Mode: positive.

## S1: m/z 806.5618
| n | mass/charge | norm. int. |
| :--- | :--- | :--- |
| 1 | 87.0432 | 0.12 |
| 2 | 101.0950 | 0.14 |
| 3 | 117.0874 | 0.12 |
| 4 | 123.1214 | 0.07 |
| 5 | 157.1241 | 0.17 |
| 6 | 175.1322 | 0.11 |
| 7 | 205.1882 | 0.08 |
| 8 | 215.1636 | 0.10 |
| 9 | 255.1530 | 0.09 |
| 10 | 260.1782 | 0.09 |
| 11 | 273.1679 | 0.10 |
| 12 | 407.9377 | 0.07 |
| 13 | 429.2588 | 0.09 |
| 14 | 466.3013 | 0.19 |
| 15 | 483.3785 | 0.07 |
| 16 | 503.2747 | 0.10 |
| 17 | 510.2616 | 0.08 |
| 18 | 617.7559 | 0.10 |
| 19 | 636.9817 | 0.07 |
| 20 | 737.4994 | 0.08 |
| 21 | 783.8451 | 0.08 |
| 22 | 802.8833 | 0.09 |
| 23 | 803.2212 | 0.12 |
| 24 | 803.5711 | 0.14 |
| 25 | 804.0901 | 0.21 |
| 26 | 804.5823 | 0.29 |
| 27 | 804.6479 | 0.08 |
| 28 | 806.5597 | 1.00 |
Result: Low-mass fragments fit 87.0432 C4H7O2+. RT 9.4 min.

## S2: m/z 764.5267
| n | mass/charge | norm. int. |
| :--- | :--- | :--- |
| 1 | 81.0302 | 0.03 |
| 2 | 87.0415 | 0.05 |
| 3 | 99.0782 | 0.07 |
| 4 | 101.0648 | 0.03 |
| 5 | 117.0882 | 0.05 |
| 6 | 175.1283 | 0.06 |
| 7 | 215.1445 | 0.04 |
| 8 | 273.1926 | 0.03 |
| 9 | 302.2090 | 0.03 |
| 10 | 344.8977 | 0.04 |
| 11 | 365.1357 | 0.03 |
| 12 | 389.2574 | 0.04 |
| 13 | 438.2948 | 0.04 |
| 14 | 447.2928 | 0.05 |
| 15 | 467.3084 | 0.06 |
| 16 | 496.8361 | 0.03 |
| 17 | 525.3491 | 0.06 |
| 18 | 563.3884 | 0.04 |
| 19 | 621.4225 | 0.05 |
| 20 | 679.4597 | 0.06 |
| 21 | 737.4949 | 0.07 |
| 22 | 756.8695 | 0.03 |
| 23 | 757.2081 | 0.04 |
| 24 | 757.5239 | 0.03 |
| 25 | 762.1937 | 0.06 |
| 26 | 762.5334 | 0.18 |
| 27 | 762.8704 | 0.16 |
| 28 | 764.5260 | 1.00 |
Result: Tentative composition C43H75NO8P+. This scan alone may not settle the call. RT 9.2 min.

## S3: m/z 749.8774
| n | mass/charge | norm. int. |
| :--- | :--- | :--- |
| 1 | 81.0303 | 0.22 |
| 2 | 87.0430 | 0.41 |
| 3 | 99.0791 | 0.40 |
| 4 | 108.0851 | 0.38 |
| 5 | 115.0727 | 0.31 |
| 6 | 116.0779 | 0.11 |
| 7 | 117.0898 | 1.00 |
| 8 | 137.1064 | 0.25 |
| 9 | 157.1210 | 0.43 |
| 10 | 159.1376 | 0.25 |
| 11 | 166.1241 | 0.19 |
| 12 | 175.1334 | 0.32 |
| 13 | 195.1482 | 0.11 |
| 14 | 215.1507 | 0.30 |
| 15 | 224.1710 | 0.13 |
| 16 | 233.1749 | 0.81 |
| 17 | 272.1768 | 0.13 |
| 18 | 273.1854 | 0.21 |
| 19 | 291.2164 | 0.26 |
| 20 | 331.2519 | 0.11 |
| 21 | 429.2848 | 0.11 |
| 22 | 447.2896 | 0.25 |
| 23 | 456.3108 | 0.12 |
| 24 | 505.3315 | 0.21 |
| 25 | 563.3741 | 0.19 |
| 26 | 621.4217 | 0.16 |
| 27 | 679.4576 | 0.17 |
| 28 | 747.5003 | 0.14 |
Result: Low-mass fragments fit 137.1064 C8H13N2+, 87.0430 C4H7O2+. RT 9.2 min.

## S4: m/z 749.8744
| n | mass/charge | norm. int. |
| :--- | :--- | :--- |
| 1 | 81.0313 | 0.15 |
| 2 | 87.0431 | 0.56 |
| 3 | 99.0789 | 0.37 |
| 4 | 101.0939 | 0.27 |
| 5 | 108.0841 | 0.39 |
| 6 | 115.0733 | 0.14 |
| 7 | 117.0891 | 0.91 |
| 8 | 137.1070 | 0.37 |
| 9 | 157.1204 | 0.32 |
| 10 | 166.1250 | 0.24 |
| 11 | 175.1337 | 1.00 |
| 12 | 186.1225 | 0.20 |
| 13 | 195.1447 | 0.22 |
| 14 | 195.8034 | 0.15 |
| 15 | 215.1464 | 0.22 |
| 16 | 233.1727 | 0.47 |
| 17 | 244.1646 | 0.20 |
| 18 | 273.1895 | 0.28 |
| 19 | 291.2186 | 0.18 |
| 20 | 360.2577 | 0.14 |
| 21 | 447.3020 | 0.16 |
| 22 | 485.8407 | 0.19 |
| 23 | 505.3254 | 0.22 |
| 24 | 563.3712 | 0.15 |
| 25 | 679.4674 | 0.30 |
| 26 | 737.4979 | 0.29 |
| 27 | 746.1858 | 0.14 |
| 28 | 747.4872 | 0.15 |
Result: Low-mass fragments fit 137.1070 C8H13N2+, 87.0431 C4H7O2+. RT 9.2 min.

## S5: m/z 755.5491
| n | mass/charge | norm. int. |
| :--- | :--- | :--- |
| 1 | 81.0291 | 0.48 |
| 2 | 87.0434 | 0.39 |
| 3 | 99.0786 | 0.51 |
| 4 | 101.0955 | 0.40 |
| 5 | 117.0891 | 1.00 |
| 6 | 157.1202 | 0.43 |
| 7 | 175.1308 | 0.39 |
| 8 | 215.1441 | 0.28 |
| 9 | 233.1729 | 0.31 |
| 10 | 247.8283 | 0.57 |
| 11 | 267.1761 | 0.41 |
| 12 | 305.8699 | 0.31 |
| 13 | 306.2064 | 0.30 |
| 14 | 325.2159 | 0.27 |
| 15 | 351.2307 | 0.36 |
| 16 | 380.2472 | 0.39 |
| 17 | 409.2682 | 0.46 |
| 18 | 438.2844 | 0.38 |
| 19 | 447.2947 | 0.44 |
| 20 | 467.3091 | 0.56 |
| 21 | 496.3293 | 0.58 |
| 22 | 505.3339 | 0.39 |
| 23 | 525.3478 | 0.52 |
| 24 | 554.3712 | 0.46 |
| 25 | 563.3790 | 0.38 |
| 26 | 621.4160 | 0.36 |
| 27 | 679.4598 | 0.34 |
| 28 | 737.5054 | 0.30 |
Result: Low-mass fragments fit 87.0434 C4H7O2+. RT 9.3 min.

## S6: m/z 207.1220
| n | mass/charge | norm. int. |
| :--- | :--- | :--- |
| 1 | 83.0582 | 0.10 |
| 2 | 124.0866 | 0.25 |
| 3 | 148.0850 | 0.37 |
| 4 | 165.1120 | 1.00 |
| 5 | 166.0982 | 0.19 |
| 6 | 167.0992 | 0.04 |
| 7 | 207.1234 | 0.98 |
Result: Losses from the precursor: C2H2O to 165.1120. Low-mass fragments fit 124.0866 C6H10N3+. RT 9.2 min.

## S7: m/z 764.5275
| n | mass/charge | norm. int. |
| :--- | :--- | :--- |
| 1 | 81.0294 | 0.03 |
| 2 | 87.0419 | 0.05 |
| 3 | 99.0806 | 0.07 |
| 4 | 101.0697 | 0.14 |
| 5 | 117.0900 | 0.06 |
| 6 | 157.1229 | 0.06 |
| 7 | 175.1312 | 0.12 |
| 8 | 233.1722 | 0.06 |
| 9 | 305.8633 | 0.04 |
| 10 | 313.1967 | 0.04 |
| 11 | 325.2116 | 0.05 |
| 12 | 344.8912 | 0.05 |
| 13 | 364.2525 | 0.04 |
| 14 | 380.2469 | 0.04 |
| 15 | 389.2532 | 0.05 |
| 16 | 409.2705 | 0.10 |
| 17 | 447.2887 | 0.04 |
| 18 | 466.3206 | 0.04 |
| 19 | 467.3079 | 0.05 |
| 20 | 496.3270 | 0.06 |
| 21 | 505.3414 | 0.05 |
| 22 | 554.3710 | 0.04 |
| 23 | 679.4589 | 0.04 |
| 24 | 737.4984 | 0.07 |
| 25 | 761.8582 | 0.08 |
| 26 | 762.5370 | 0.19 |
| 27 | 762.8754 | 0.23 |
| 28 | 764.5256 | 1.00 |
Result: Low-mass fragments fit 157.1229 C9H17O2+, 99.0806 C6H11O+. RT 9.2 min.

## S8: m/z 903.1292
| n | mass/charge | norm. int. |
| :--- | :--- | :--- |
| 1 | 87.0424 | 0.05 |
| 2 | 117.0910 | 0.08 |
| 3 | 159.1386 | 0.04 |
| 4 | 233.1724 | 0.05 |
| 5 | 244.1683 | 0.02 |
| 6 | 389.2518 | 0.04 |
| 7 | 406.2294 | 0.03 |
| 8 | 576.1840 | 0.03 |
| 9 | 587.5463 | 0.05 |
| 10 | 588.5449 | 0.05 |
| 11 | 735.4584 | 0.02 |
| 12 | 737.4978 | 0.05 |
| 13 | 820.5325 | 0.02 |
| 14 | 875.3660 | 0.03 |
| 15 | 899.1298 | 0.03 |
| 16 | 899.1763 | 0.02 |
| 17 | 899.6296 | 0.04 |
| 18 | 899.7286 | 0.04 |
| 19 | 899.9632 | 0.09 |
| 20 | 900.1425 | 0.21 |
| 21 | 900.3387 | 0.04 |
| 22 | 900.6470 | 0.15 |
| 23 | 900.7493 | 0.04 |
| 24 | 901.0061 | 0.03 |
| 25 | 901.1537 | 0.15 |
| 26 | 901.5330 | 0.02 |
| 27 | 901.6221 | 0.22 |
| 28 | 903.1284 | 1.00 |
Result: Low-mass fragments fit 159.1386 C9H19O2+, 117.0910 C6H13O2+. RT 9.3 min.

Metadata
Mass spectrometer: maXis
Study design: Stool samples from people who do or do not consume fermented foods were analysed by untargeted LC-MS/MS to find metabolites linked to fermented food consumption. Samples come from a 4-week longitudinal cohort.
Sample metadata: run type: blank
Study: Danone fermentation study
Repository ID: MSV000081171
